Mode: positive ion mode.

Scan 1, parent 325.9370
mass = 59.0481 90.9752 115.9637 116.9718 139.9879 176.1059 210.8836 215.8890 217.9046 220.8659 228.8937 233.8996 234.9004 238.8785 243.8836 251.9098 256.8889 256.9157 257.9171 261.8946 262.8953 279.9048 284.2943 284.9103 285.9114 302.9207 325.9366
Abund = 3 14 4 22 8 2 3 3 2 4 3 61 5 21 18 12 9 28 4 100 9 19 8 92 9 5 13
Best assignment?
Likely inorganic or metal-containing ion. (p = 0.80). RT 648 s.

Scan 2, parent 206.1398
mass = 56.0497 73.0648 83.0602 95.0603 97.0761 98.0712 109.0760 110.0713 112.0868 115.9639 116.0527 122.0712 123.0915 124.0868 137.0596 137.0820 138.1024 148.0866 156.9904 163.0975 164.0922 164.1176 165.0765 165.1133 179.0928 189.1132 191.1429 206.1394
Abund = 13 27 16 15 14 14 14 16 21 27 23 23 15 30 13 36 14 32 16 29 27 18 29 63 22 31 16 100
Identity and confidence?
Tentative composition C10H16N5+. (p = 0.88). RT 648 s.
Peak formulas, by exact mass: 56.0497 C3H6N+ | 83.0602 C4H7N2+ | 95.0603 C5H7N2+ | 97.0761 C5H9N2+ | 98.0712 C4H8N3+ | 109.0760 C6H9N2+ (C4H7N3 lost) | 110.0713 C5H8N3+ (C5H8N2 lost) | 112.0868 C5H10N3+ (C5H6N2 lost) | 122.0712 C6H8N3+ (C4H8N2 lost) | 123.0915 C7H11N2+ (C3H5N3 lost) | 124.0868 C6H10N3+ (C4H6N2 lost) | 137.0820 C6H9N4+ (C4H7N lost) | 138.1024 C7H12N3+ (C3H4N2 lost) | 148.0866 C8H10N3+ (C2H6N2 lost) | 163.0975 C8H11N4+ (C2H5N lost) | 164.0922 C7H10N5+ (C3H6 lost) | 164.1176 C9H14N3+ (CH2N2 lost) | 165.1133 C8H13N4+ (C2H3N lost) | 189.1132 C10H13N4+ (NH3 lost) | 206.1394 C10H16N5+ (precursor)

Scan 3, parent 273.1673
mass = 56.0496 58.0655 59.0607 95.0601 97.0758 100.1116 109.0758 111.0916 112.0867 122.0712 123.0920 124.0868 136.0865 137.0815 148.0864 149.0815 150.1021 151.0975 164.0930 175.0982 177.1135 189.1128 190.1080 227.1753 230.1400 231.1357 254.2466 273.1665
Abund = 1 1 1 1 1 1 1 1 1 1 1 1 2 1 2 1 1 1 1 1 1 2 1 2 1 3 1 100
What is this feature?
Tentative composition C12H26NaO5+. Another ion of the same compound would help confirm this. RT 649 s.

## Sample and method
Source given for the study: built environment
Instrument: Q Exactive
Extract: 50% ethanol
Setting: office building
Material: cloth surface swab
Surface location: floor_addIfOfficeOrLab
Method: C18 positive ESI Q Exactive Plus
Title: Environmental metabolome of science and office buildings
